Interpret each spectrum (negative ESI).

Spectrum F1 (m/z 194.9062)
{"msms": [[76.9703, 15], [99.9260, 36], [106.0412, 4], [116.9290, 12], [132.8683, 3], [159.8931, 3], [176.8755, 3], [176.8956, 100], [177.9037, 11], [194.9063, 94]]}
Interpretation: Likely inorganic or metal-containing ion. (p = 0.80). Eluted at 1169 s. Collision energy 77.

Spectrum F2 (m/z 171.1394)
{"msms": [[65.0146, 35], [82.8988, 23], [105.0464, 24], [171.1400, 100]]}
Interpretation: Best ion formula, uncertain: C10H19O2-. The spectrum may be mixed. Eluted at 1169 s. Collision energy 77.

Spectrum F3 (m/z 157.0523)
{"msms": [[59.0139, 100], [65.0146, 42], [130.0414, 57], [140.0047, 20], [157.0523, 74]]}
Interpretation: The ion is C8H5N4-. This scan alone may not settle the call. The spectrum may be mixed. Eluted at 1171 s. Collision energy 77.

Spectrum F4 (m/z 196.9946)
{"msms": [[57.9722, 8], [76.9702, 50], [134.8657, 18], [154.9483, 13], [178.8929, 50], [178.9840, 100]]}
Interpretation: Likely inorganic or metal-containing ion. (p = 0.80) The spectrum may be mixed. Eluted at 1170 s. Collision energy 77.

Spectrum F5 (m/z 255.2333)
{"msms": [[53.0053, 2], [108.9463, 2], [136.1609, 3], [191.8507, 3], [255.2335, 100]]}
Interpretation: The ion is C16H31O2-. Eluted at 1169 s. Collision energy 77.

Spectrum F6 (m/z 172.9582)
{"msms": [[50.0037, 3], [76.9701, 32, "CHO2S- (CH4O3S lost)"], [154.9476, 100, "C2H3O4S2- (H2O lost)"], [172.9596, 6, "C2H5O5S2- precursor"]]}
Interpretation: Best ion formula, uncertain: C2H5O5S2-. This scan alone may not settle the call. (p = 0.70). Eluted at 1169 s. Collision energy 77.

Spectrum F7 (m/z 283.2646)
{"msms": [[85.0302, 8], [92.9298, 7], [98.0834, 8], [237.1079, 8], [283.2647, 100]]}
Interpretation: The ion is C18H35O2-. Eluted at 1170 s. Collision energy 77.

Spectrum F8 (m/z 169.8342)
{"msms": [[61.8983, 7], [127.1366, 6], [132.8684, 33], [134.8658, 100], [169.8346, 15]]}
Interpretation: Likely inorganic or metal-containing ion. (p = 0.65). Eluted at 1171 s. Collision energy 77.

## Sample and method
Source: Escherichia coli
MS platform: Thermo Orbitrap Exploris 240
Sample: strain: clinical isolate; time: 4 h; dose: 4x MIC; material: bacterial cell pellet
Data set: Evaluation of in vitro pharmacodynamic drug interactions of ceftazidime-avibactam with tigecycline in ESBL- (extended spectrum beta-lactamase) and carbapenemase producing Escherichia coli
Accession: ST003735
